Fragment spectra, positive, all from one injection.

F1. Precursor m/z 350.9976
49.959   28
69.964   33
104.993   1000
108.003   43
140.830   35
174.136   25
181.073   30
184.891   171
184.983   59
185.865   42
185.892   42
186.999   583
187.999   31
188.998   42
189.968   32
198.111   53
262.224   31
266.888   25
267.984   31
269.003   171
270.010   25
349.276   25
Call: Likely salt cluster ion: C8H12O8Na5+. This scan alone may not settle the call. Estimated probability 0.92. RT 10.5 min.

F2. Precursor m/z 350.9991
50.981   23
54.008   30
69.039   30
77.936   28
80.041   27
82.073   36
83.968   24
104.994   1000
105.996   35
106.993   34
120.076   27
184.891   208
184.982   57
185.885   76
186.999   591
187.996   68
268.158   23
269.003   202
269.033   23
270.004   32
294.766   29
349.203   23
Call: Likely salt cluster ion: C8H12O8Na5+. This scan alone may not settle the call. Estimated probability 0.95. RT 10.5 min.

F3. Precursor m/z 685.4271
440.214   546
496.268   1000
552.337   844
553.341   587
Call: Tentatively Tris(2,4-di-tert-butylphenyl)phosphate, CC(C)(C)c1ccc(OP(=O)(Oc2ccc(C(C)(C)C)cc2C(C)(C)C)Oc2ccc(C(C)(C)C)cc2C(C)(C)C)c(C(C)(C)C)c1 or a related isomer (C42H63O4P, [M+Na]+). Another ion of the same compound would help confirm this. Estimated probability 0.61. RT 10.5 min.

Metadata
Mass spectrometer: impact
Preparation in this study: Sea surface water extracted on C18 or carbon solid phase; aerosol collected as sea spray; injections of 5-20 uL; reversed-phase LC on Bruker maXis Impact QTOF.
Material: sea surface water
Method: injection 20 uL
Extract: carbon solid-phase filter
Data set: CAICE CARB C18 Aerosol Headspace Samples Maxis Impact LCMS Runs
Tags: CAICE
